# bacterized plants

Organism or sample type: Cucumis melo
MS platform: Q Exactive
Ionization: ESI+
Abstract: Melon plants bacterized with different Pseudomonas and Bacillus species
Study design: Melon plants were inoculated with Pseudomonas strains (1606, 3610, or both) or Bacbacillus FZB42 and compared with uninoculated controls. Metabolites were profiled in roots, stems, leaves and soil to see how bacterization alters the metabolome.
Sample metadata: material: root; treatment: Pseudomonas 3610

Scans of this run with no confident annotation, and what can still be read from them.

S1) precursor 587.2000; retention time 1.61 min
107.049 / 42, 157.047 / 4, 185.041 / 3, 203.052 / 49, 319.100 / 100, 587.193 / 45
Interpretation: By mass alone: 107.049 C7H7O+. Candidate ion formulas, none certain: C30H32N2NaO9+, score 0.13. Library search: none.

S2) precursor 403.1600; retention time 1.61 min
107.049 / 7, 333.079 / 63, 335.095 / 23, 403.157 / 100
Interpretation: [M+Na]+ of C16H28O10; a weak lead is C=CC(C)(C)OC1OC(COC2OCC(O)(CO)C2O)C(O)C(O)C1O or something close to it.
Ranked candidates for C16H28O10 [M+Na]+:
  C=CC(C)(C)OC1OC(COC2OCC(O)(CO)C2O)C(O)C(O)C1O 12%
  Prenyl apiosyl-(1->6)-glucoside, CC(C)=CCOC1OC(COC2OCC(O)(CO)C2O)C(O)C(O)C1O 7%
  Pentose-Hexose + C5H9, CC(C)=CCOC1OC(COC2OCC(O)C(O)C2O)C(O)C(O)C1O 5%
  none of these 76%
Peak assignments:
  107.049: C7H7O+
  333.079: C11H18NaO10+ (C5H10 lost)
  335.095: C11H20NaO10+ (C5H8 lost)
  403.157: C16H28NaO10+ (precursor)

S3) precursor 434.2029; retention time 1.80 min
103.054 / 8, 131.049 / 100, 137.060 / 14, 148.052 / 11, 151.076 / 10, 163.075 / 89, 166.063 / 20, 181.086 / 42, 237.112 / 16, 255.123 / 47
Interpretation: [M+NH4]+ of C19H28O10; a weak lead is COc1cc(C=CCO)ccc1OC(CO)COC1OC(CO)C(O)C(O)C1O or something close to it.
Ranked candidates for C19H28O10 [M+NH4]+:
  COc1cc(C=CCO)ccc1OC(CO)COC1OC(CO)C(O)C(O)C1O 28%
  COc1cc(C=CCOC(CO)COC2OC(CO)C(O)C(O)C2O)ccc1O 13%
  none of these 59%
Peak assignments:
  103.054: C8H7+
  131.049: C9H7O+
  137.060: C8H9O2+
  148.052: C9H8O2+•
  151.076: C9H11O2+
  163.075: C10H11O2+
  166.063: C9H10O3+•
  181.086: C10H13O3+
  237.112: C13H17O4+
  255.123: C13H19O5+

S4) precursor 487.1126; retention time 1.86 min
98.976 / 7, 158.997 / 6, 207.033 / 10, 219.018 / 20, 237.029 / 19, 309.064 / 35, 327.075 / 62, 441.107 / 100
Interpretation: Likely metal adduct ion.

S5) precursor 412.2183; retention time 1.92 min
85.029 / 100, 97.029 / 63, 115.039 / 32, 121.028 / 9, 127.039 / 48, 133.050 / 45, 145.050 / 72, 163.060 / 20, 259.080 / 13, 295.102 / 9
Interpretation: [M+NH4]+ of C17H30O10; probably 3-Hexenylvicianoside, CCC=CCCOC1OC(COC2OCC(O)C(O)C2O)C(O)C(O)C1O or a near isomer. Likely class: Fatty Acyls.
Ranked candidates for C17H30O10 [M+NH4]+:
  3-Hexenylvicianoside, CCC=CCCOC1OC(COC2OCC(O)C(O)C2O)C(O)C(O)C1O 40%
  CCC=CCCOC1OC(COC2OC(CO)C(O)C2O)C(O)C(O)C1O 9%
  CCC=CCCOC1OC(COC2OCC(O)(CO)C2O)C(O)C(O)C1O 4%
  none of these 47%
Peak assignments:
  85.029: C4H5O2+
  97.029: C5H5O2+
  115.039: C5H7O3+
  121.028: C7H5O2+
  127.039: C6H7O3+
  133.050: C5H9O4+
  145.050: C6H9O4+
  163.060: C6H11O5+
  295.102: C11H19O9+

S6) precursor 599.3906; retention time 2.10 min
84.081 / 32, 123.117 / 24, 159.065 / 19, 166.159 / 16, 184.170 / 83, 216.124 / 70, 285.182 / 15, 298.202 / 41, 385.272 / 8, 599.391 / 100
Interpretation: Ion formula probably C31H55N2O9+.
Peak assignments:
  84.081: C5H10N+
  123.117: C9H15+
  159.065: C7H11O4+
  166.159: C11H20N+
  184.170: C11H22NO+
  216.124: C10H18NO4+
  285.182: C14H25N2O4+
  298.202: C16H28NO4+
  385.272: C20H37N2O5+
  599.391: C31H55N2O9+ (precursor)

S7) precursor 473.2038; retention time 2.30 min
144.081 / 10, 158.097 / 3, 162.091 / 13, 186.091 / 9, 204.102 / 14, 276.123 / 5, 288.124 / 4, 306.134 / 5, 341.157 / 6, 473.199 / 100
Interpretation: By mass alone: 158.097 C11H12N+, 144.081 C10H10N+. Candidate ion formulas, none certain: C23H29N4O7+, score 0.15. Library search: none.

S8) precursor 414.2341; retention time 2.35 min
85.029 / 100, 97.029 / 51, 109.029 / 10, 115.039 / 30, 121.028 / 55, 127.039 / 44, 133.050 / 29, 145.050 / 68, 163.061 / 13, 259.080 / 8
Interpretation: [M+NH4]+ of C17H32O10; a weak lead is hexyl 6-O-pentopyranosylhexopyranoside, CCCCCCOC1OC(COC2OCC(O)C(O)C2O)C(O)C(O)C1O or something close to it. Likely class: Fatty Acyls.
Ranked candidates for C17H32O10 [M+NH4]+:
  hexyl 6-O-pentopyranosylhexopyranoside, CCCCCCOC1OC(COC2OCC(O)C(O)C2O)C(O)C(O)C1O 42%
  1-Hexanol arabinosylglucoside, CCCCCCOC1OC(COC2OC(CO)C(O)C2O)C(O)C(O)C1O 9%
  none of these 49%
Peak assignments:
  85.029: C4H5O2+
  97.029: C5H5O2+
  109.029: C6H5O2+
  115.039: C5H7O3+
  121.028: C7H5O2+
  127.039: C6H7O3+
  133.050: C5H9O4+
  145.050: C6H9O4+
  163.061: C6H11O5+

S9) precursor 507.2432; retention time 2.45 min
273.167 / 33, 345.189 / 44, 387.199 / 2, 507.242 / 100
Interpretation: C21H40NaO12+; most likely C21H40O12 as [M+Na]+. No structure assigned. Another ion of the same compound would help confirm this.
Peak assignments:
  273.167: C12H26NaO5+
  345.189: C15H30NaO7+
  387.199: C17H32NaO8+
  507.242: C21H40NaO12+ (precursor)

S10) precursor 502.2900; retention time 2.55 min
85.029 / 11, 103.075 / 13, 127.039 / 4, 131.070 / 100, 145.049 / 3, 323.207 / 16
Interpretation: C21H44NO12+; most likely C21H40O12 as [M+NH4]+. No structure assigned.
Peak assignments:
  85.029: C4H5O2+
  103.075: C5H11O2+
  131.070: C6H11O3+
  323.207: C15H31O7+

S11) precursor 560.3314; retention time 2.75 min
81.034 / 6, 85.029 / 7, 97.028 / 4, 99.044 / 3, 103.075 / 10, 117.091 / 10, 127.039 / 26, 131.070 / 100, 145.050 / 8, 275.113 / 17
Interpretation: Ion formula probably C24H50NO13+.
Peak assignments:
  81.034: C5H5O+
  85.029: C4H5O2+
  103.075: C5H11O2+
  117.091: C6H13O2+
  127.039: C6H7O3+
  131.070: C6H11O3+
  145.050: C6H9O4+
  275.113: C12H19O7+

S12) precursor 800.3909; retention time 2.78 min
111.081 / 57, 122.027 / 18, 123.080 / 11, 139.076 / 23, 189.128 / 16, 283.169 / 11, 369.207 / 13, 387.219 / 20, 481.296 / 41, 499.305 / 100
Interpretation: C39H62NO14S+; most likely C39H61NO14S as [M+H]+. No structure assigned.
Ranked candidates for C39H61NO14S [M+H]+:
  CC1(C)C(=O)C(OC2OC(CO)C(O)C(O)C2O)CC2C1=CCC1C2(C)C(=O)CC2(C)C(C(C)(O)C(=O)CC(SCC(N)C(=O)O)C(C)(C)O)C(O)CC12C (in silico) 14%
  none of these 86%
Peak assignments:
  111.081: C7H11O+
  122.027: C3H8NO2S+
  123.080: C8H11O+
  139.076: C8H11O2+
  189.128: C13H17O+
  283.169: C19H23O2+
  369.207: C23H29O4+
  387.219: C20H35O5S+
  481.296: C30H41O5+
  499.305: C30H43O6+

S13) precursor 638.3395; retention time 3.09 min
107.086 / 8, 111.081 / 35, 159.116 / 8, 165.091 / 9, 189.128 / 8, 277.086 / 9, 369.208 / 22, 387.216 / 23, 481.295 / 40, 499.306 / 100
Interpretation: Ion formula probably C33H52NO9S+.
Peak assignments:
  107.086: C8H11+
  111.081: C7H11O+
  165.091: C10H13O2+
  189.128: C13H17O+
  277.086: C18H13O3+
  369.208: C23H29O4+
  387.216: C23H31O5+
  481.295: C30H41O5+
  499.306: C30H43O6+

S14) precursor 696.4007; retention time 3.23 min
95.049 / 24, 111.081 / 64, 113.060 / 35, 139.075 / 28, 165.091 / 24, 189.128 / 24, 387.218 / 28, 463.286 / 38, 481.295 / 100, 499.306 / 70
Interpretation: Ion formula C36H58NO12+; adduct and structure open.
Peak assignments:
  95.049: C6H7O+
  111.081: C7H11O+
  113.060: C6H9O2+
  139.075: C8H11O2+
  165.091: C10H13O2+
  189.128: C13H17O+
  387.218: C23H31O5+
  499.306: C30H43O6+

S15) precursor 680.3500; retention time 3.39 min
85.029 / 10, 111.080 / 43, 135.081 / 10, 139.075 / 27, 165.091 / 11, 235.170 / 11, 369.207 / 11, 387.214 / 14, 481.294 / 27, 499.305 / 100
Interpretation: By mass alone: 135.081 C9H11O+, 111.080 C7H11O+, 85.029 C4H5O2+. No confident formula. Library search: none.

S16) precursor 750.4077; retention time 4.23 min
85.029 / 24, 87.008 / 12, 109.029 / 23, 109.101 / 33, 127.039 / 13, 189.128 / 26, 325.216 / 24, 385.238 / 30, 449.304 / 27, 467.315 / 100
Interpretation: C39H60NO13+; most likely C39H56O13 as [M+NH4]+. No structure assigned.
Ranked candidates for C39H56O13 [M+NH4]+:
  CC(C)=CC1CC(C)(O)C2C(CC3(C)C4CC=C5C(CC(OC6OC(COC(=O)CC(=O)O)C(O)C(O)C6O)C(=O)C5(C)C)C4(C)C(=O)CC23C)O1 (in silico) 17%
  none of these 83%
Peak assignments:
  85.029: C4H5O2+
  87.008: C3H3O3+
  109.029: C6H5O2+
  109.101: C8H13+
  127.039: C6H7O3+
  189.128: C13H17O+
  325.216: C22H29O2+
  385.238: C24H33O4+
  449.304: C30H41O3+
  467.315: C30H43O4+

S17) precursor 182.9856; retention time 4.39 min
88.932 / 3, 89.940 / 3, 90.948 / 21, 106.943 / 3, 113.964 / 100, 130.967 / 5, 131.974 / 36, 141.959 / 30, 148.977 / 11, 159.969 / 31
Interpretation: Likely inorganic or metal-containing ion.

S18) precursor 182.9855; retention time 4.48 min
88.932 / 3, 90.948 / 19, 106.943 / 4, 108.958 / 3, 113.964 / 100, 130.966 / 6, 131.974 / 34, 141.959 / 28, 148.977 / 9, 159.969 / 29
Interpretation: Likely inorganic or metal-containing ion.

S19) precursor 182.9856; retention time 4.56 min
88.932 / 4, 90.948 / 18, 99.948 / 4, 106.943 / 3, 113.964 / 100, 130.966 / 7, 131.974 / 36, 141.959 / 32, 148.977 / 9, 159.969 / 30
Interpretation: Likely inorganic or metal-containing ion.

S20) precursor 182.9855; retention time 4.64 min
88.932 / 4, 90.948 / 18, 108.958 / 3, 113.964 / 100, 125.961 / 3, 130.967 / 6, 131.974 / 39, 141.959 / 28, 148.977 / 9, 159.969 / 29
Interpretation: Likely inorganic or metal-containing ion.

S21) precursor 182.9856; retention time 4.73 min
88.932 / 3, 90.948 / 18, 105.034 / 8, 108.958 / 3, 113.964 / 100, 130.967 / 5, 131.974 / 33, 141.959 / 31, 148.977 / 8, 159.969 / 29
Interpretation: Likely inorganic or metal-containing ion.

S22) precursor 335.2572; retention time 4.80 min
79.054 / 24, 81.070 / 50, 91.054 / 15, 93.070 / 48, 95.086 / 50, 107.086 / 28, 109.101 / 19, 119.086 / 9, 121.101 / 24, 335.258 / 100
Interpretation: A weak lead: MG 18:3, C21H36O4, [M+H-H2O]+.
Peak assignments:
  79.054: C6H7+
  81.070: C6H9+
  91.054: C7H7+
  93.070: C7H9+
  95.086: C7H11+
  107.086: C8H11+
  109.101: C8H13+
  119.086: C9H11+
  121.101: C9H13+
  335.258: C21H35O3+ (precursor)

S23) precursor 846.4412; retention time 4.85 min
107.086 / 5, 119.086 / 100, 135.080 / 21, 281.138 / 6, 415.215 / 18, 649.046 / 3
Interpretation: By mass alone: 119.086 C9H11+, 107.086 C8H11+. No confident formula. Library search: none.

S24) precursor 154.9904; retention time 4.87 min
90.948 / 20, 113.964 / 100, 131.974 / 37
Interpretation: Likely inorganic or metal-containing ion.

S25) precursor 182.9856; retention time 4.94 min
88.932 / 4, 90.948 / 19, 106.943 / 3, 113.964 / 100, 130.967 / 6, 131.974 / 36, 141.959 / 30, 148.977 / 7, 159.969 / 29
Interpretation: Likely inorganic or metal-containing ion.

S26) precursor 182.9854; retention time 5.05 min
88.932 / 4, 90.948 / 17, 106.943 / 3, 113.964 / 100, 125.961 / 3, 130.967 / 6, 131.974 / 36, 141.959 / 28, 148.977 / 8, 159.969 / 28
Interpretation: Likely inorganic or metal-containing ion.

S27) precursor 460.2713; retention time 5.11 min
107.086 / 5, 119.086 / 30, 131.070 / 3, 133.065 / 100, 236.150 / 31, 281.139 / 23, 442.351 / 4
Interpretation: Ion formula probably C26H38NO6+.
Peak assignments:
  107.086: C8H11+
  119.086: C9H11+
  133.065: C9H9O+
  236.150: C10H22NO5+
  281.139: C15H21O5+

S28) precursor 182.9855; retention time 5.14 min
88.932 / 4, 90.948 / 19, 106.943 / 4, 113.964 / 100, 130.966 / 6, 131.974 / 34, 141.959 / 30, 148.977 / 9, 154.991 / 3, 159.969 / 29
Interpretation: Likely inorganic or metal-containing ion.

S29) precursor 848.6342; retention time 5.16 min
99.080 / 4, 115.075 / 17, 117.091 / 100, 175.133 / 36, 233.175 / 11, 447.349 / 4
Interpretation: Likely CC(O)COC(C)COC(C)COC(C)COC(C)COC(C)COC(C)COC(C)COC(C)COC(C)COC(C)COC(C)COC(C)COC(C)CO (C42H86O15, [M+NH4]+). Likely class: Organooxygen compounds.
Ranked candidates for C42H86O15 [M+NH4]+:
  CC(O)COC(C)COC(C)COC(C)COC(C)COC(C)COC(C)COC(C)COC(C)COC(C)COC(C)COC(C)COC(C)COC(C)CO 78%
  none of these 22%
Peak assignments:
  99.080: C6H11O+
  115.075: C6H11O2+
  117.091: C6H13O2+
  175.133: C9H19O3+
  233.175: C12H25O4+

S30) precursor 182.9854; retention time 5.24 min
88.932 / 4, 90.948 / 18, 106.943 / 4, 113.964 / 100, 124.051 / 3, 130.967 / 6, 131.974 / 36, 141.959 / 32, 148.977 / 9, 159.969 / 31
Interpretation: Likely inorganic or metal-containing ion.
